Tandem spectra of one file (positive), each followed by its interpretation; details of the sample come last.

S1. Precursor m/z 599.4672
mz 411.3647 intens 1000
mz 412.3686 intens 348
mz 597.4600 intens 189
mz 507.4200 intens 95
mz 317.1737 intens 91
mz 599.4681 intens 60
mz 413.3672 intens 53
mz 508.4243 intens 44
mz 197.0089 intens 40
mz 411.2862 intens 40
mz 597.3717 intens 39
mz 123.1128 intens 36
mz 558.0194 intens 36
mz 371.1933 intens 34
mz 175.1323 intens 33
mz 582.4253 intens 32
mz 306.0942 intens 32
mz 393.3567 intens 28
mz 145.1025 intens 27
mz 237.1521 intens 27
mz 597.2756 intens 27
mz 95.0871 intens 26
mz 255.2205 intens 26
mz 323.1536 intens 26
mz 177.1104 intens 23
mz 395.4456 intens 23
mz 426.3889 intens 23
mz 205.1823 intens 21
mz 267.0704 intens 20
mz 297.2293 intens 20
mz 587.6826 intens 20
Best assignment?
Best ion formula, uncertain: C38H63O5+. Retention time: 6.6 min.
Candidates for C38H62O5 [M+H]+, with the chance of each: CCC(CCC(C)C1CCC2C3C(=O)C=C4CC(OC(=O)CCCCCCCC(=O)O)CCC4(C)C3CCC12C)C(C)C (in silico): 0.15 | none of these: 0.85
Peak formulas, by exact mass: 317.1737: C19H25O4+ | 411.3647: C29H47O+ | 507.4200: C35H55O2+ | 599.4681: precursor

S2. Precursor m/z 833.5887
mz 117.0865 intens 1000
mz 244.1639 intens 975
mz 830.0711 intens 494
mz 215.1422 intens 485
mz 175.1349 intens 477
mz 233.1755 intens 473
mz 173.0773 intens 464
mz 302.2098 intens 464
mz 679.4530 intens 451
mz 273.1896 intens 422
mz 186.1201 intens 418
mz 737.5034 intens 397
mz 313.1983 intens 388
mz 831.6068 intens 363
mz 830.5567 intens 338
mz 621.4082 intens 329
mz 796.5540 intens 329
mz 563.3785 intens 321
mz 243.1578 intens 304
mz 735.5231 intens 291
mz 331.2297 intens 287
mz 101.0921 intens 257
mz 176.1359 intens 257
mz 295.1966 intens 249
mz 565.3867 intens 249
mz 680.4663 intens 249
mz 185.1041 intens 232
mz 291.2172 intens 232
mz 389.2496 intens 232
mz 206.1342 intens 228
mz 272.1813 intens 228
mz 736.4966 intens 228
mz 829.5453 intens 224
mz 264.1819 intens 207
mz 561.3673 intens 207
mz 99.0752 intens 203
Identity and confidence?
Best ion formula, uncertain: C48H83NO8P+. The selected precursor is its M+1 isotope peak. Retention time: 6.5 min.

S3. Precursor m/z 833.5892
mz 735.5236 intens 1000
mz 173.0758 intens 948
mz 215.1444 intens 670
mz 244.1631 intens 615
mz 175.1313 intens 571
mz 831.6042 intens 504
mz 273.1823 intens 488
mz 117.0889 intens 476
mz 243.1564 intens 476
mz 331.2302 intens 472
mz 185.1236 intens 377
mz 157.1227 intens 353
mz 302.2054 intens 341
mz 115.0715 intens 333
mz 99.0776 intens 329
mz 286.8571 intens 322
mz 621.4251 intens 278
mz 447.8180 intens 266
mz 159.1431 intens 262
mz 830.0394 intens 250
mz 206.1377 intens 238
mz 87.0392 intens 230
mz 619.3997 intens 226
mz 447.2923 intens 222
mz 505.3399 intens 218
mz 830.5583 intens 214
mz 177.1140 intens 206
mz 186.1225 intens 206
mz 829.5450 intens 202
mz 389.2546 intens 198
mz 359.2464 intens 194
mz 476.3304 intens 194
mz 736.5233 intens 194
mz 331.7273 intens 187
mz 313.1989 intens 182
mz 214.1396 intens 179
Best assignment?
Tentatively the lipid PC 40:7 (C48H82NO8P, [M+H]+). The selected precursor is its M+1 isotope peak. Retention time: 6.5 min.

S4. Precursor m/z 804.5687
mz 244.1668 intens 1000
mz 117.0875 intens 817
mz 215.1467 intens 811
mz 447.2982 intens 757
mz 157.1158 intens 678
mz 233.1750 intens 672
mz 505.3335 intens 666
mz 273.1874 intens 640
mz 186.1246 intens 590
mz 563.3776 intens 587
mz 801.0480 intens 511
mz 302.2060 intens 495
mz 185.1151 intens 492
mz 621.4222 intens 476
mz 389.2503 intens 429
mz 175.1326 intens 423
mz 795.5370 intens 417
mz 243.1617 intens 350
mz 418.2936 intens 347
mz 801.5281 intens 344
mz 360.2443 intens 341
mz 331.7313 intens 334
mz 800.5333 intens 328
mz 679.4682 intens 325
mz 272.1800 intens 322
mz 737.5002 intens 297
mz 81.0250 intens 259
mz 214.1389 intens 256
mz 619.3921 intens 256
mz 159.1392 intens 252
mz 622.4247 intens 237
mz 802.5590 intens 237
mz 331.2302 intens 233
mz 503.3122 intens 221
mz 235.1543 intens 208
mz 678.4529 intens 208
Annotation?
Best ion formula, uncertain: C45H79N3O7P+. This ion alone may not settle the call. Retention time: 6.4 min.
Peak formulas, by exact mass: 175.1326: C9H19O3+ | 302.2060: C14H28N3O4+ | 505.3335: C25H50N2O6P+ | 621.4222: C36H62O6P+ | 679.4682: C39H68O7P+ | 737.5002: C44H70N2O5P+

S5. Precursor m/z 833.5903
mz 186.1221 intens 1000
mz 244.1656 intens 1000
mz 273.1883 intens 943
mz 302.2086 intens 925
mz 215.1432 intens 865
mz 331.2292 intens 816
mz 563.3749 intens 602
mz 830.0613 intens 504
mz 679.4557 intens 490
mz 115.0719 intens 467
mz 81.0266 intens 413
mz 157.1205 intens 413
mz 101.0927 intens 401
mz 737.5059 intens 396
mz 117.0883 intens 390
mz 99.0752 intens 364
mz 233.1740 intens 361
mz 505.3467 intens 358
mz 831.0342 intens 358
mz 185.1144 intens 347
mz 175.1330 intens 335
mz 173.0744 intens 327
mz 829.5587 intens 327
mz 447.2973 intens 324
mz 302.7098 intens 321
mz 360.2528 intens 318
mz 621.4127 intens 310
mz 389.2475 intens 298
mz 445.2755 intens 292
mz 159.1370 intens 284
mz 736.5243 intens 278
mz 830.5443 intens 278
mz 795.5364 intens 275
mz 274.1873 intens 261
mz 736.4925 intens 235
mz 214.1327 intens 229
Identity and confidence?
Tentatively the lipid PC 40:7 (C48H82NO8P, [M+H]+). The selected precursor is its M+1 isotope peak. Retention time: 6.5 min.

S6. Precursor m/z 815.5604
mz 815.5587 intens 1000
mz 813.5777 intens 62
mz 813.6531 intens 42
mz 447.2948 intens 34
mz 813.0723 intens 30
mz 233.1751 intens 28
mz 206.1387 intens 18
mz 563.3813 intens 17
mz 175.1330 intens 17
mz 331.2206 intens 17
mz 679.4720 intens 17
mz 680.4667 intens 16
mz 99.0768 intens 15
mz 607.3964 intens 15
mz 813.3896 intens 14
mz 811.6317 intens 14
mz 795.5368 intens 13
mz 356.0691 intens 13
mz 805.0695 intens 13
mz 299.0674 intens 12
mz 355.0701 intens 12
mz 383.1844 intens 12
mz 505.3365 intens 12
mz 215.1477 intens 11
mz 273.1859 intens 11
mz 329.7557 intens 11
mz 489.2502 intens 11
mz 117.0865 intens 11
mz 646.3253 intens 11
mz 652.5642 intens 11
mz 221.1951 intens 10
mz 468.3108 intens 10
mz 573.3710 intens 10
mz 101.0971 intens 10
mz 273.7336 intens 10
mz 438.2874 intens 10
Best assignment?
Best ion formula, uncertain: C46H81NaO8P+. This ion alone may not settle the call. Retention time: 6.4 min.

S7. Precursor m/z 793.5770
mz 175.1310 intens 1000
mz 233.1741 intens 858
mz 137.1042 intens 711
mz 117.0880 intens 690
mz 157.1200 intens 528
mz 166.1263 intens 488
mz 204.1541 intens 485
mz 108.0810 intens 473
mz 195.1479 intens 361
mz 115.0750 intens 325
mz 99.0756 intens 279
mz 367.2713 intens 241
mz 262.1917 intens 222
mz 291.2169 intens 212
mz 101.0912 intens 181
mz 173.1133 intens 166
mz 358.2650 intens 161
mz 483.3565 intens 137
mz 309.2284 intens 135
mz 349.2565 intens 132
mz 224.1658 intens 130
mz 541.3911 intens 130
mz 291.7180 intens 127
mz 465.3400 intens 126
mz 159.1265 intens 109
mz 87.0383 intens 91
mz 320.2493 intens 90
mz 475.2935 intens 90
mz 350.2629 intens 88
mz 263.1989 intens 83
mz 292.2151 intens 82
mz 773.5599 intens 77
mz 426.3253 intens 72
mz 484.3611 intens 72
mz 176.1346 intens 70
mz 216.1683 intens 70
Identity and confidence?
Best ion formula, uncertain: C46H82O8P+. This ion alone may not settle the call. Retention time: 6.4 min.
Peak formulas, by exact mass: 115.0750: C6H11O2+ | 157.1200: C9H17O2+ | 175.1310: C9H19O3+ | 233.1741: C12H25O4+ | 263.1989: C17H27O2+ | 291.2169: C15H31O5+ | 475.2935: C28H44O4P+ | 483.3565: C28H52O4P+ | 541.3911: C34H53O5+

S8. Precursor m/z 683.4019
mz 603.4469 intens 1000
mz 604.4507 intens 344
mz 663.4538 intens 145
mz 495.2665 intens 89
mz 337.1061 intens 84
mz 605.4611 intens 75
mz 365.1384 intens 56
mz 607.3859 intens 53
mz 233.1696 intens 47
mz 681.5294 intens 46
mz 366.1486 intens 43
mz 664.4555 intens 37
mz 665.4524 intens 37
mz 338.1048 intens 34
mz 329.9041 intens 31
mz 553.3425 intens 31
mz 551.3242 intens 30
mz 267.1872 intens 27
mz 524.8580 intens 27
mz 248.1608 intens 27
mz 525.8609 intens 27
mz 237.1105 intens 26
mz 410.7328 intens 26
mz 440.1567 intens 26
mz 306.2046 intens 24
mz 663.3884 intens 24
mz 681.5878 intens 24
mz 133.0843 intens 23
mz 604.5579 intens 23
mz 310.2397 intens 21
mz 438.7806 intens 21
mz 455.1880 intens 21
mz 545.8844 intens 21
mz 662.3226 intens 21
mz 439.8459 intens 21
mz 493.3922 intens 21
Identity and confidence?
Likely formula C31H64O12S ([M+Na]+, ion C31H64NaO12S+). This scan alone may not settle the call. Retention time: 6.5 min.
Candidates for C31H64O12S [M+Na]+, with the chance of each: CCCCCCCCCCCCCCCOCCOCCOCCOCCOCCOCCOCCOCCOS(=O)(=O)O (in silico): 0.13 | none of these: 0.87
Peak formulas, by exact mass: 603.4469: C31H64NaO9+

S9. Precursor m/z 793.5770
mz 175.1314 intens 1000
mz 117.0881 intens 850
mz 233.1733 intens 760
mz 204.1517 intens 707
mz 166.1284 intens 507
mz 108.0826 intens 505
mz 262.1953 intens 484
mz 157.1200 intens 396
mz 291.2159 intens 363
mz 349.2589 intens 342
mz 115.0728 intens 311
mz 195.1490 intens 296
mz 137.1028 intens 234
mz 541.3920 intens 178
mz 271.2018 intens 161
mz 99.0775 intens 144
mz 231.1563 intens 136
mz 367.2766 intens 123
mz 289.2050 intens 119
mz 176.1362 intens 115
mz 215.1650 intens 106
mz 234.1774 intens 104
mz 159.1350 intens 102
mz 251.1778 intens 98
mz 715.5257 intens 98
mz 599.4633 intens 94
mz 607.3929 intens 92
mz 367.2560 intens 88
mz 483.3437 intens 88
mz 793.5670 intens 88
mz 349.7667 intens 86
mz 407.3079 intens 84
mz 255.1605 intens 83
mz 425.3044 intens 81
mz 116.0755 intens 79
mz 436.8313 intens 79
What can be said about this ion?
Best ion formula, uncertain: C46H82O8P+. This ion alone may not settle the call. Retention time: 6.4 min.
Peak formulas, by exact mass: 157.1200: C9H17O2+ | 175.1314: C9H19O3+ | 215.1650: C12H23O3+ | 231.1563: C12H23O4+ | 233.1733: C12H25O4+ | 255.1605: C14H23O4+ | 271.2018: C19H27O+ | 291.2159: C15H31O5+ | 541.3920: C34H53O5+ | 715.5257: C40H76O8P+ | 793.5670: precursor

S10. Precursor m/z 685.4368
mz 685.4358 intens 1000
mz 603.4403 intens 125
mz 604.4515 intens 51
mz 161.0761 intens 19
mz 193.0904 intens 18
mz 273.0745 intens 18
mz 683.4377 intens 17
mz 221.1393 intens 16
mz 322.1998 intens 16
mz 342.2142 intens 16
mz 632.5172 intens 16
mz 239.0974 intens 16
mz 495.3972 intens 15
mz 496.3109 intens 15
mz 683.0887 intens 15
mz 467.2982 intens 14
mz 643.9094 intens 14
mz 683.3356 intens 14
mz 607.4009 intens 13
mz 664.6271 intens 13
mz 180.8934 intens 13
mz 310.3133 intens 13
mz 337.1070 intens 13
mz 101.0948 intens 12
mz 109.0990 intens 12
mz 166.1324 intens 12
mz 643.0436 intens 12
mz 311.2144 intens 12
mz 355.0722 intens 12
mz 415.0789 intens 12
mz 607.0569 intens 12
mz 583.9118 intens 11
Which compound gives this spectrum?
Composition C42H63NaO4P+; not identified further. This ion alone may not settle the call. Retention time: 6.4 min.

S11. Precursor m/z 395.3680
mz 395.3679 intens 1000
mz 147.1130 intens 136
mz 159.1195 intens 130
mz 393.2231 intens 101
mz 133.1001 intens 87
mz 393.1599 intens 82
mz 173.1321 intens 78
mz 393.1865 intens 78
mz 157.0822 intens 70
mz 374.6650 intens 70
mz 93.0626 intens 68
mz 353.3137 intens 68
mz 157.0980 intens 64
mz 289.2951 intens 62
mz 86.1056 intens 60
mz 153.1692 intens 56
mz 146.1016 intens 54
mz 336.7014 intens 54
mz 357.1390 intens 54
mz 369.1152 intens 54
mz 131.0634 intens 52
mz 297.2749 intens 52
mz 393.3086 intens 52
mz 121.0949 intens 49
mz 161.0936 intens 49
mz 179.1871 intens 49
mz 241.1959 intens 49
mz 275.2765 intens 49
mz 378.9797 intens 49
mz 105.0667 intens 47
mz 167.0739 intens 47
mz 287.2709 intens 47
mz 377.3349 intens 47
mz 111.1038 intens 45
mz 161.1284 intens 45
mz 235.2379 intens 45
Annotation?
Best ion formula, uncertain: C29H47+. This scan alone may not settle the call. Retention time: 6.6 min.

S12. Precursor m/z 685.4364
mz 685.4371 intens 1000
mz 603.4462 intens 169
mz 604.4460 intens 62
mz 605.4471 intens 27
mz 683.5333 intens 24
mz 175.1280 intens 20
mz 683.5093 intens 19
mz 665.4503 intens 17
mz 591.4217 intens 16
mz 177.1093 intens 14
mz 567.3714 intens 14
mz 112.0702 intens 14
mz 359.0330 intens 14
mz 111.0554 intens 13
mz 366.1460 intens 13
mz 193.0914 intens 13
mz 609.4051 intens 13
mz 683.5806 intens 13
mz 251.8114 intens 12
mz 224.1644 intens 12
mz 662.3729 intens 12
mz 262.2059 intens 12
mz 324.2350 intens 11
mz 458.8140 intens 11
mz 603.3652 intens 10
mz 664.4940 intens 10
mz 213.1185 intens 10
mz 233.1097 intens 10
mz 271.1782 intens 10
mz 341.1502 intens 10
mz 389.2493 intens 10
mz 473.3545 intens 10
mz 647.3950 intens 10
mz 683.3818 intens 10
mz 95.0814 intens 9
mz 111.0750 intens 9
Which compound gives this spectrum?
Tentatively Tris(2,4-di-tert-butylphenyl)phosphate, CC(C)(C)c1ccc(OP(=O)(Oc2ccc(C(C)(C)C)cc2C(C)(C)C)Oc2ccc(C(C)(C)C)cc2C(C)(C)C)c(C(C)(C)C)c1 or a related isomer (C42H63O4P, [M+Na]+). This ion alone may not settle the call. Retention time: 6.4 min.
Peak formulas, by exact mass: 603.4462: C42H60NaO+ | 685.4371: precursor

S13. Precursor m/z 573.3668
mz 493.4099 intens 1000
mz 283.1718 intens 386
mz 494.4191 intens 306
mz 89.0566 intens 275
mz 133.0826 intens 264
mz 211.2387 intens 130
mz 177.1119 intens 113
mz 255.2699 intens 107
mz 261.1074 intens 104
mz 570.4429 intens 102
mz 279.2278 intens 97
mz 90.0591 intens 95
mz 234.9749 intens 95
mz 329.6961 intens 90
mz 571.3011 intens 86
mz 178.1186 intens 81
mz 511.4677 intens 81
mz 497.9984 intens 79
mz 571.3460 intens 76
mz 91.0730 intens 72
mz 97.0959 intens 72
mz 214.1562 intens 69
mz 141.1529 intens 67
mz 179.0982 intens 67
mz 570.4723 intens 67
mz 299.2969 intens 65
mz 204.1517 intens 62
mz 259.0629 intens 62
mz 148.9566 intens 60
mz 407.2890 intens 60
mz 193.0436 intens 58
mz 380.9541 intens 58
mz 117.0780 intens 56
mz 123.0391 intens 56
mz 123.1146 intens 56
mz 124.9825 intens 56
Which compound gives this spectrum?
Losses from the precursor: SO3 to 493.4099. Retention time: 6.4 min.

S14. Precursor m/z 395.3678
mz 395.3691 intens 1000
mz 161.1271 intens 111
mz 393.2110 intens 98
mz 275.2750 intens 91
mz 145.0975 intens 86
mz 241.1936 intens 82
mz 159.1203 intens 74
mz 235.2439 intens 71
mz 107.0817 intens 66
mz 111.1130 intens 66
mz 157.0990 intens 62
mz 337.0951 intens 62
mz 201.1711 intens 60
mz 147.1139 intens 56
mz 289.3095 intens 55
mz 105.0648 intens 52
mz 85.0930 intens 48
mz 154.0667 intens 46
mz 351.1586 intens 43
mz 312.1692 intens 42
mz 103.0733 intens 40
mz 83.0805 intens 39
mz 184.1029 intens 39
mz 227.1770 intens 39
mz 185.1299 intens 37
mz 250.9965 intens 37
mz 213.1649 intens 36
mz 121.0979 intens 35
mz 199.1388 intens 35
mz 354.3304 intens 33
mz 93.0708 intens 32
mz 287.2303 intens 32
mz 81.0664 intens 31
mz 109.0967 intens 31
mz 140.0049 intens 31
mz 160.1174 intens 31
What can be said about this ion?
Best ion formula, uncertain: C29H47+. This scan alone may not settle the call. Retention time: 6.7 min.

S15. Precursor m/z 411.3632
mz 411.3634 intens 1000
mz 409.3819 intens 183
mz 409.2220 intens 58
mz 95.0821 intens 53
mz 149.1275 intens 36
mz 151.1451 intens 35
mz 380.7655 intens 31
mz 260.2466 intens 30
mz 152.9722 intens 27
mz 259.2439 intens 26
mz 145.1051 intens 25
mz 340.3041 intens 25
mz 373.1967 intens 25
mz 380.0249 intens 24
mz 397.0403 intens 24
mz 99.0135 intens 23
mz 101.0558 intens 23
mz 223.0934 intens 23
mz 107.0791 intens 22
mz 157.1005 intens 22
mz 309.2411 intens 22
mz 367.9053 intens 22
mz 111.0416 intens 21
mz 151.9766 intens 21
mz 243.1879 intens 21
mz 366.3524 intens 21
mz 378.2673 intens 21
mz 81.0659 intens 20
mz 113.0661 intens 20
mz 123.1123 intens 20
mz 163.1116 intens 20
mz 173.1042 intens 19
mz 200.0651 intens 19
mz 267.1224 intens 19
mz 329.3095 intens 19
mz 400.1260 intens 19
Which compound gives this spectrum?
Best ion formula, uncertain: C29H47O+. This scan alone may not settle the call. Retention time: 6.6 min.

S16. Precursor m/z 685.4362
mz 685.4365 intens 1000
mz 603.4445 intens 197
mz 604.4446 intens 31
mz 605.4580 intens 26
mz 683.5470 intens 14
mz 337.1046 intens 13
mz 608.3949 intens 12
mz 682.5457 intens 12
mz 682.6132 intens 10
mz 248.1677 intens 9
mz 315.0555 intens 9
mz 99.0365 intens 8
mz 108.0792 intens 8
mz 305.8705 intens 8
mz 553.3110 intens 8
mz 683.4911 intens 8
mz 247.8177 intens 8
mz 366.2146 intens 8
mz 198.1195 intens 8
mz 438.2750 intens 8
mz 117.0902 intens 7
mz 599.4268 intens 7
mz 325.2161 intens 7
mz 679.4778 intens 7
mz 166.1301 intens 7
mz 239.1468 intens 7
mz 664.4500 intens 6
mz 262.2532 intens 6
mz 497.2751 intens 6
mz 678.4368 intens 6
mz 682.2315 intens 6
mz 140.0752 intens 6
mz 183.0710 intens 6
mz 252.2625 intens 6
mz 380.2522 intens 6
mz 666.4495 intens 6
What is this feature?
Composition C42H63NaO4P+; not identified further. This ion alone may not settle the call. Retention time: 6.4 min.

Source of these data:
Organism or sample type: Homo sapiens
MS platform: maXis
Clinical group: healthy
Material: skin
Dataset: DrugMetabolism
